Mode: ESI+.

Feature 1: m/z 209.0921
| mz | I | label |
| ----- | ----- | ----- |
| 153.1028 | 100 | C8H13N2O+ |
| 139.0870 | 80 | C7H11N2O+ |
| 94.0654 | 57 | C6H8N+ (*c1ccccc1N) |
| 125.0713 | 53 | C6H9N2O+ |
| 70.0654 | 40 | C4H8N+ |
| 192.0664 | 34 | C10H10NO3+ |
| 136.0761 | 32 | C8H10NO+ (*CC(=O)c1ccccc1N) |
| 110.0716 | 29 |  |
| 146.0606 | 29 | C9H8NO+ |
| 84.0810 | 25 | C5H10N+ |
Call: Likely Kynurenine, Nc1ccccc1C(=O)CC(N)C(=O)O (C10H12N2O3, [M+H]+). Energy setting: 30.
Chance of each structure for C10H12N2O3 [M+H]+: Kynurenine, Nc1ccccc1C(=O)CC(N)C(=O)O: 78%; none of these: 22%

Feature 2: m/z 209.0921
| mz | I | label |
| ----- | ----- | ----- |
| 139.0869 | 100 | C7H11N2O+ |
| 153.1026 | 44 | C8H13N2O+ |
| 94.0653 | 42 | C6H8N+ |
| 125.0712 | 34 | C6H9N2O+ |
| 70.0653 | 27 | C4H8N+ |
| 71.0857 | 24 |  |
| 192.0663 | 23 | C10H10NO3+ |
| 179.1549 | 23 |  |
| 136.0760 | 20 | C8H10NO+ |
| 146.0604 | 20 | C9H8NO+ |
Call: [M+H]+ of C10H12N2O3; probably Kynurenine, Nc1ccccc1C(=O)CC(N)C(=O)O or a near isomer. Energy setting: 30.
Chance of each structure for C10H12N2O3 [M+H]+: Kynurenine, Nc1ccccc1C(=O)CC(N)C(=O)O: 49%; none of these: 51%

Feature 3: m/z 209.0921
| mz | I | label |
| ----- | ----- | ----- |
| 139.0870 | 100 | C7H11N2O+ |
| 179.1548 | 29 |  |
| 94.0654 | 28 | C6H8N+ (*c1ccccc1N) |
| 70.0654 | 23 | C4H8N+ |
| 71.0858 | 23 |  |
| 125.0713 | 23 | C6H9N2O+ |
| 153.1028 | 21 | C8H13N2O+ |
| 192.0664 | 17 | C10H10NO3+ |
| 136.0762 | 17 | C8H10NO+ (*CC(=O)c1ccccc1N) |
| 146.0605 | 13 | C9H8NO+ |
Call: Likely Kynurenine, Nc1ccccc1C(=O)CC(N)C(=O)O (C10H12N2O3, [M+H]+). Energy setting: 30.
Chance of each structure for C10H12N2O3 [M+H]+: Kynurenine, Nc1ccccc1C(=O)CC(N)C(=O)O: 78%; none of these: 22%

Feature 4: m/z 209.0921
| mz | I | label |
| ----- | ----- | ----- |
| 139.0870 | 100 | C7H11N2O+ |
| 94.0653 | 36 | C6H8N+ (*c1ccccc1N) |
| 153.1027 | 32 | C8H13N2O+ |
| 179.1548 | 30 |  |
| 125.0713 | 29 | C6H9N2O+ |
| 70.0653 | 25 | C4H8N+ |
| 71.0857 | 25 |  |
| 192.0663 | 22 | C10H10NO3+ |
| 146.0605 | 18 | C9H8NO+ |
| 136.0761 | 16 | C8H10NO+ (*CC(=O)c1ccccc1N) |
Call: Likely Kynurenine, Nc1ccccc1C(=O)CC(N)C(=O)O (C10H12N2O3, [M+H]+). Energy setting: 30.
Chance of each structure for C10H12N2O3 [M+H]+: Kynurenine, Nc1ccccc1C(=O)CC(N)C(=O)O: 78%; none of these: 22%

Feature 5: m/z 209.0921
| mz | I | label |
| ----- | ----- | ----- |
| 70.0653 | 100 | C4H8N+ |
| 139.0870 | 43 | C7H11N2O+ |
| 181.0979 | 34 | C9H13N2O2+ |
| 163.0953 | 24 |  |
| 84.0446 | 23 | C4H6NO+ |
| 209.0928 | 14 | C10H13N2O3+ (precursor) |
| 179.1549 | 13 |  |
| 125.0713 | 11 | C6H9N2O+ |
| 71.0857 | 11 |  |
| 94.0654 | 10 | C6H8N+ |
Call: [M+H]+ of C10H12N2O3; best candidate, uncertain: Kynurenine, Nc1ccccc1C(=O)CC(N)C(=O)O. Energy setting: 30.
Chance of each structure: Kynurenine, Nc1ccccc1C(=O)CC(N)C(=O)O as [M+H]+: 59%; Cyclo(Pro-Glu), O=C(O)CCC1NC(=O)C2CCCN2C1=O as [M+H-H2O]+: 5%; none of these: 36%

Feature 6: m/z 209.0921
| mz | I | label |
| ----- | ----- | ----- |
| 139.0870 | 100 | C7H11N2O+ |
| 153.1028 | 69 | C8H13N2O+ |
| 94.0654 | 47 | C6H8N+ (*c1ccccc1N) |
| 125.0713 | 39 | C6H9N2O+ |
| 70.0654 | 31 | C4H8N+ |
| 192.0664 | 30 | C10H10NO3+ |
| 136.0762 | 25 | C8H10NO+ (*CC(=O)c1ccccc1N) |
| 146.0605 | 23 | C9H8NO+ |
| 179.1549 | 23 |  |
| 71.0857 | 21 |  |
Call: Likely Kynurenine, Nc1ccccc1C(=O)CC(N)C(=O)O (C10H12N2O3, [M+H]+). Energy setting: 30.
Chance of each structure for C10H12N2O3 [M+H]+: Kynurenine, Nc1ccccc1C(=O)CC(N)C(=O)O: 78%; none of these: 22%

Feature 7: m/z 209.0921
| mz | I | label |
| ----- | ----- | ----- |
| 139.0870 | 100 | C7H11N2O+ |
| 153.1027 | 97 | C8H13N2O+ |
| 94.0654 | 64 | C6H8N+ (*c1ccccc1N) |
| 125.0713 | 54 | C6H9N2O+ |
| 70.0654 | 43 | C4H8N+ |
| 192.0663 | 34 | C10H10NO3+ |
| 146.0605 | 31 | C9H8NO+ |
| 110.0715 | 30 |  |
| 136.0761 | 28 | C8H10NO+ (*CC(=O)c1ccccc1N) |
| 179.1548 | 27 |  |
Call: Likely Kynurenine, Nc1ccccc1C(=O)CC(N)C(=O)O (C10H12N2O3, [M+H]+). Energy setting: 30.
Chance of each structure for C10H12N2O3 [M+H]+: Kynurenine, Nc1ccccc1C(=O)CC(N)C(=O)O: 78%; none of these: 22%

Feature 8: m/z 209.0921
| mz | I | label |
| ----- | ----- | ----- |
| 139.0870 | 100 | C7H11N2O+ |
| 179.1549 | 32 |  |
| 70.0653 | 30 | C4H8N+ |
| 94.0654 | 22 | C6H8N+ (*c1ccccc1N) |
| 71.0858 | 22 |  |
| 125.0713 | 17 | C6H9N2O+ |
| 192.0663 | 14 | C10H10NO3+ |
| 181.0979 | 13 | C9H13N2O2+ |
| 146.0604 | 13 | C9H8NO+ |
| 121.0764 | 12 | C7H9N2+ |
Call: Likely Kynurenine, Nc1ccccc1C(=O)CC(N)C(=O)O (C10H12N2O3, [M+H]+). Energy setting: 30.
Chance of each structure for C10H12N2O3 [M+H]+: Kynurenine, Nc1ccccc1C(=O)CC(N)C(=O)O: 77%; none of these: 23%

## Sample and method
Species: Bacteroides uniformis
Mass spectrometer: Thermo Orbitrap Exploris 480
This injection: material: culture supernatant; strain: strain E2; medium: tryptic soy broth; sample source: Human gut bacteria; chromatography: Reversed phase; CORTECS UPLC T3 (50 x 2.1mm, 1.6um); condition: Control
Dataset: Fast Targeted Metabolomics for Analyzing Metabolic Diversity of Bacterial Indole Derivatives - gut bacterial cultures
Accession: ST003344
